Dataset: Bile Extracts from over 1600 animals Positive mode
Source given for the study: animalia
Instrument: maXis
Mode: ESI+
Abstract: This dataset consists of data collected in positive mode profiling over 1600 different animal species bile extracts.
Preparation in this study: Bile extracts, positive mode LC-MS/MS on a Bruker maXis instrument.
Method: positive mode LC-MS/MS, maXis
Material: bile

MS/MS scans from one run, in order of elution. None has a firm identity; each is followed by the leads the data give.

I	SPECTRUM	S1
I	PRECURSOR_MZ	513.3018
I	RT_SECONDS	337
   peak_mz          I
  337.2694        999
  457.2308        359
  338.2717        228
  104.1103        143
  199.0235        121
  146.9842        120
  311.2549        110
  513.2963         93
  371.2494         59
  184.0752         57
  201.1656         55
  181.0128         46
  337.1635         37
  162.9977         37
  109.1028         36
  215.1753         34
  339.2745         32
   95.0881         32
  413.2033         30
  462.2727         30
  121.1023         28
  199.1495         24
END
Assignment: Ion C25H46NaO9+, likely [M+Na]+ of C25H46O9; structure open. This scan alone may not settle the call.
Peak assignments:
337.2694: C19H38NaO3+
311.2549: C17H36NaO3+
199.0235: C8H7O6+
181.0128: C8H5O5+

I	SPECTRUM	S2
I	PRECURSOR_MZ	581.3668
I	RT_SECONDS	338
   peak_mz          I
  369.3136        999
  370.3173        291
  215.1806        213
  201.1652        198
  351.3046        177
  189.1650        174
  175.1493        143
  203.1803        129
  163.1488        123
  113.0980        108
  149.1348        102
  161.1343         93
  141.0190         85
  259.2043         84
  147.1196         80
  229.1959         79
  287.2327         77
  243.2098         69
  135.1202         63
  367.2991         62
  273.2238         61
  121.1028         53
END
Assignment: Best ion formula, uncertain: C32H53O9+. This scan alone may not settle the call.
Peak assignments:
369.3136: C26H41O+
367.2991: C26H39O+
351.3046: C26H39+
259.2043: C18H27O+
243.2098: C18H27+
229.1959: C17H25+
203.1803: C15H23+
163.1488: C12H19+
141.0190: C6H5O4+

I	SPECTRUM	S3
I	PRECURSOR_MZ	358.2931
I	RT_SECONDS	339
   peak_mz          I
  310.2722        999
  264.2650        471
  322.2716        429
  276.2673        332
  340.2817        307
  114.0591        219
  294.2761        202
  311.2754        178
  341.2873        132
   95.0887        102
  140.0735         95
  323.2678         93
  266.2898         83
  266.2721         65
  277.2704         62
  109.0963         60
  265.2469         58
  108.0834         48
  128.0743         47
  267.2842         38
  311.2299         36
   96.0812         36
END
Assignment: Composition C20H40NO4+; not identified further. This scan alone may not settle the call.
Peak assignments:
322.2716: C20H36NO2+
310.2722: C19H36NO2+
276.2673: C19H34N+

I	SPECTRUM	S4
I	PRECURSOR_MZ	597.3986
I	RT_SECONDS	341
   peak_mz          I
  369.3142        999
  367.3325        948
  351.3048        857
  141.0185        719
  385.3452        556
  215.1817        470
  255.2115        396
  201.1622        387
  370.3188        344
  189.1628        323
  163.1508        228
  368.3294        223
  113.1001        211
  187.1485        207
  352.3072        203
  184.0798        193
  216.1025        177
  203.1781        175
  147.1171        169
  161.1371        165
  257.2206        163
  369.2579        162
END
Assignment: Best ion formula, uncertain: C33H57O9+.

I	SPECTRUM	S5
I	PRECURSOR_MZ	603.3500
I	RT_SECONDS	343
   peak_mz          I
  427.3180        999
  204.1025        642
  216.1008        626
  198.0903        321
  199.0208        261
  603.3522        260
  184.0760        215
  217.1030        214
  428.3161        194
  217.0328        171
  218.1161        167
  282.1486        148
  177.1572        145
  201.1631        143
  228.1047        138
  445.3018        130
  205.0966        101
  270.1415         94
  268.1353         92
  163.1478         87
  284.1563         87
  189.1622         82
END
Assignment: Best ion formula, uncertain: C32H52NaO9+. This scan alone may not settle the call.

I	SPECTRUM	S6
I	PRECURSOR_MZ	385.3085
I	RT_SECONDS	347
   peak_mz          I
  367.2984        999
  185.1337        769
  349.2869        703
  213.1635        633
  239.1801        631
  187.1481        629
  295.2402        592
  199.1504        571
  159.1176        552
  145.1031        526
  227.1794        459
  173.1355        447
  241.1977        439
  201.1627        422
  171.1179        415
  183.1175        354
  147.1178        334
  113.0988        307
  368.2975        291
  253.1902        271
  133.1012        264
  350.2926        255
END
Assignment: Ion C26H41O2+, likely [M+H-2H2O]+ of C26H44O4; structure open.

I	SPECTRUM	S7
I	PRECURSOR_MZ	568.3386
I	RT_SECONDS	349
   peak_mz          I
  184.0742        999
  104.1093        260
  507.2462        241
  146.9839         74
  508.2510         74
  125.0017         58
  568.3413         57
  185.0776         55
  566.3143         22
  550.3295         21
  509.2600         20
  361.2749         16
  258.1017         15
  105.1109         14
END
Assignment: A weak lead: LPC 22:6, C30H50NO7P, [M+H]+. This scan alone may not settle the call.
Peak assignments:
568.3413: C30H51NO7P+ (precursor)
146.9839: C4H4O4P+

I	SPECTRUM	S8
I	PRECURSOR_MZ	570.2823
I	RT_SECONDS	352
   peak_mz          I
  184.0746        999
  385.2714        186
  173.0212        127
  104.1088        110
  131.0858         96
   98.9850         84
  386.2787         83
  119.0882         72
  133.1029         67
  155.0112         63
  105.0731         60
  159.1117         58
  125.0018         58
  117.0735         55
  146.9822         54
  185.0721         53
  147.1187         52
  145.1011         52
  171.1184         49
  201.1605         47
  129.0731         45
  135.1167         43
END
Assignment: Likely the lipid LPS 22:6 (C28H44NO9P, [M+H]+).
Peak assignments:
386.2787: C21H41NO3P+
184.0746: C12H10NO+
173.0212: C3H10O6P+
155.0112: C3H8O5P+
145.1011: C11H13+
135.1167: C10H15+
131.0858: C10H11+
98.9850: H4O4P+

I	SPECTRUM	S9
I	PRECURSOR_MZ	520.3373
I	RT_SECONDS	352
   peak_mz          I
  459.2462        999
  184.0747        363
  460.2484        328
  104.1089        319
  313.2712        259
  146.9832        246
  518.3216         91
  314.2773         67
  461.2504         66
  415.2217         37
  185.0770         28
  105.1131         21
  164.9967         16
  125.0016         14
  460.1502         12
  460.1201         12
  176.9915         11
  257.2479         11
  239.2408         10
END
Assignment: Composition C26H51NO7P+; not identified further. Some main peaks are unassigned, so the spectrum may be mixed.

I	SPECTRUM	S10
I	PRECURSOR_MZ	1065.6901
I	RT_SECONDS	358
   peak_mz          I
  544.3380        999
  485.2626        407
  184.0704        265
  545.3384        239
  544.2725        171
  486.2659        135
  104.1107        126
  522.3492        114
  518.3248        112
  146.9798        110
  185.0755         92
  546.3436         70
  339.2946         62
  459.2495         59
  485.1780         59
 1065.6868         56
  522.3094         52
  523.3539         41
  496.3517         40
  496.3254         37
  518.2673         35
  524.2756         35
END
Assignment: Composition C52H104N2NaO14P2+; not identified further. Some main peaks are unassigned, so the spectrum may be mixed.

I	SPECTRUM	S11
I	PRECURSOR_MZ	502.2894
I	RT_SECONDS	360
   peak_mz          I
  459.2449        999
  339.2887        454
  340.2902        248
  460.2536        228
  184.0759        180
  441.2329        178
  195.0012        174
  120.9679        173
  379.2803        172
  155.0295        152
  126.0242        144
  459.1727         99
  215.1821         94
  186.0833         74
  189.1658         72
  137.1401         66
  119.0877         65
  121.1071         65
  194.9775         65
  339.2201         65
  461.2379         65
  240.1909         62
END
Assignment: Likely the lipid LPE 18:1 (C23H46NO7P, [M+Na]+).
Peak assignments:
459.2449: C21H41NaO7P+
379.2803: C21H40NaO4+
184.0759: C12H10NO+
120.9679: C2H2O4P+

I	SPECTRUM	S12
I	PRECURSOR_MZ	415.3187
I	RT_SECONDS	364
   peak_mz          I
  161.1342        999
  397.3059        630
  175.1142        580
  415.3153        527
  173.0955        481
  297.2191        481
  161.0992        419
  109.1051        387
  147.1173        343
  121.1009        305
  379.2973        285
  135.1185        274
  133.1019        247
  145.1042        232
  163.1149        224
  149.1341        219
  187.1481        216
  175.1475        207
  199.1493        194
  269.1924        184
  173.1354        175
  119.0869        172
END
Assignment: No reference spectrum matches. No formula scored well. Losses from the precursor: 2 H2O to 379.2973. Small ions: 147.1173 C11H15+, 133.1019 C10H13+, 121.1009 C9H13+.

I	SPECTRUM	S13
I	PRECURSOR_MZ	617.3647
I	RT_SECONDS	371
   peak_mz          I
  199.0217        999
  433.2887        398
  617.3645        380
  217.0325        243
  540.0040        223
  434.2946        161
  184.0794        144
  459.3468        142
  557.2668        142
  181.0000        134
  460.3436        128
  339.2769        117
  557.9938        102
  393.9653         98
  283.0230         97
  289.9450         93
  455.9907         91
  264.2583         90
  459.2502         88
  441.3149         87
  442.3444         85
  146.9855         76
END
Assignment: Best ion formula, uncertain: C33H54NaO9+.
Peak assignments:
617.3645: C33H54NaO9+ (precursor)
199.0217: C6H8NaO6+

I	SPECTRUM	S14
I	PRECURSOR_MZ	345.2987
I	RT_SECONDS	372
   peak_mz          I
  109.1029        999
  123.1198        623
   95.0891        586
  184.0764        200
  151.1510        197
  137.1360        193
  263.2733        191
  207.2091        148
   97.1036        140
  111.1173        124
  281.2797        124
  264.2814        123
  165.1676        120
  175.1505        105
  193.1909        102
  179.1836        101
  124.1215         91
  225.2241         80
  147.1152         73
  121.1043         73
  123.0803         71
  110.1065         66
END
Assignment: Composition C20H41O4+; not identified further. Some main peaks are unassigned, so the spectrum may be mixed.

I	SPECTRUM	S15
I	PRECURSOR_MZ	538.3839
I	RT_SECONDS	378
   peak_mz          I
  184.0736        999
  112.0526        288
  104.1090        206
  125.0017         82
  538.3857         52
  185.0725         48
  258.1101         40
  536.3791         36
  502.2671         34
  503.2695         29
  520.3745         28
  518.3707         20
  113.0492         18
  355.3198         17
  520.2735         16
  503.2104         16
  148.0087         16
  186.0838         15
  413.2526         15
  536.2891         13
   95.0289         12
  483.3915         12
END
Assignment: Likely the lipid PC O-19:0 (C27H56NO7P, [M+H]+).
Peak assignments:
184.0736: C5H15NO4P+

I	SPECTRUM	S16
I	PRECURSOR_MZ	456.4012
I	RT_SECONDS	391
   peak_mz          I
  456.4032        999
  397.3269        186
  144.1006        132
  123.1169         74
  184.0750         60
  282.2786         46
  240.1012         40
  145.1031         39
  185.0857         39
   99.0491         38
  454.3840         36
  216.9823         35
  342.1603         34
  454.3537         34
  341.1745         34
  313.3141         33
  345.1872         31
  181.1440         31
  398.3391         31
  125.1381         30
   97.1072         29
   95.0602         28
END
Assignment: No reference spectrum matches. No formula scored well. Losses from the precursor: C3H9N to 397.3269. Small ions: 123.1169 C9H15+, 95.0602 C5H7N2+.

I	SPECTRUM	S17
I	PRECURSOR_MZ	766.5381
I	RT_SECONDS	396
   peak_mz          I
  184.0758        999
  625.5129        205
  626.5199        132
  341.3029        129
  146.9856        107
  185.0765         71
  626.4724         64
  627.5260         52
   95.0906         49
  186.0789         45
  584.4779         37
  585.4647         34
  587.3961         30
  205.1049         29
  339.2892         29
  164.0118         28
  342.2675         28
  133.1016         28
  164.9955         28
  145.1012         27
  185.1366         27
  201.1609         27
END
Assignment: Best ion formula, uncertain: C43H77NO8P+. This scan alone may not settle the call.
Peak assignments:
626.4724: C32H69NO8P+
341.3029: C21H41O3+
184.0758: C12H10NO+

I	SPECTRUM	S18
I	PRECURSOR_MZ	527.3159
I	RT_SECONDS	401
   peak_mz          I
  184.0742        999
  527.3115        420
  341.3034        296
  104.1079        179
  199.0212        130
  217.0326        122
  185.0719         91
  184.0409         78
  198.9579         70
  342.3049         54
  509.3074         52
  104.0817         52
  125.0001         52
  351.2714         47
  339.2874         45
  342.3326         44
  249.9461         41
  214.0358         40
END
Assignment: Best ion formula, uncertain: C24H49NO9P+. The selected precursor is its M+1 isotope peak.

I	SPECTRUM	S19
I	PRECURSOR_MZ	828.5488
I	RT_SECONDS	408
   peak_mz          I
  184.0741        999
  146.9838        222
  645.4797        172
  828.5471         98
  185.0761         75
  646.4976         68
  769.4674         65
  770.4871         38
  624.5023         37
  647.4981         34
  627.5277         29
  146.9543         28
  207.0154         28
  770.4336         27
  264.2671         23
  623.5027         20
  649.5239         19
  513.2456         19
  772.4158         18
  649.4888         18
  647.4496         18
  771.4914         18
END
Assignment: Likely the lipid PC 40:9 (C48H78NO8P, [M+H]+).
Peak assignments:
828.5471: C48H79NO8P+ (precursor)
184.0741: C5H15NO4P+
146.9838: C4H4O4P+

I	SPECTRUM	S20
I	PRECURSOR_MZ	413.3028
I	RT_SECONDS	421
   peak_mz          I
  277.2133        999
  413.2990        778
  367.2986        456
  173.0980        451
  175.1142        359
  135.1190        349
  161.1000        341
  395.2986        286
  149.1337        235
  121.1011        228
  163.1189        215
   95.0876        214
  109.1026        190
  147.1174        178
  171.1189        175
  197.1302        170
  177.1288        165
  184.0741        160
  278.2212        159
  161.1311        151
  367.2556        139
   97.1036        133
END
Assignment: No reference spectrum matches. No formula scored well. Losses from the precursor: CH2O2 to 367.2986. Small ions: 147.1174 C11H15+, 121.1011 C9H13+.

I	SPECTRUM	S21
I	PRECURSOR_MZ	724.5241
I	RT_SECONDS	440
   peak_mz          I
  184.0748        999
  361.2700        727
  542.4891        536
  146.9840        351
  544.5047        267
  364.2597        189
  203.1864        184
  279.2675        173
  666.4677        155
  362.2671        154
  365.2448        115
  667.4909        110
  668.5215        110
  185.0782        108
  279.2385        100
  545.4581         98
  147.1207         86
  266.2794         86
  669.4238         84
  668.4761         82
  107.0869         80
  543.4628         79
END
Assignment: Best ion formula, uncertain: C41H75NO7P+. Class: Glycerophospholipids.
Peak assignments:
667.4909: C38H70NO6P+•
364.2597: C18H39NO4P+
362.2671: C22H36NO3+
279.2675: C19H35O+
184.0748: C12H10NO+
146.9840: C4H4O4P+

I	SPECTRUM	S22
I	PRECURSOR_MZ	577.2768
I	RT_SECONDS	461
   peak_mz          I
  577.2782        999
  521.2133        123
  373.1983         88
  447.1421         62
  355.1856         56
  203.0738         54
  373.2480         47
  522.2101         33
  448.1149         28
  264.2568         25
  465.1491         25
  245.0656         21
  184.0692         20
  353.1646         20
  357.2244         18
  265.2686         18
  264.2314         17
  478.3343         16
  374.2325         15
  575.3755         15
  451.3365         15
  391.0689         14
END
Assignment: Ion C32H42NaO8+, likely [M+Na]+ of C32H42O8; structure open. This scan alone may not settle the call.
Peak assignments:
577.2782: C32H42NaO8+ (precursor)
521.2133: C28H34NaO8+
465.1491: C24H26NaO8+
447.1421: C24H24NaO7+
373.2480: C25H34NaO+
355.1856: C20H28NaO4+
245.0656: C10H13O7+
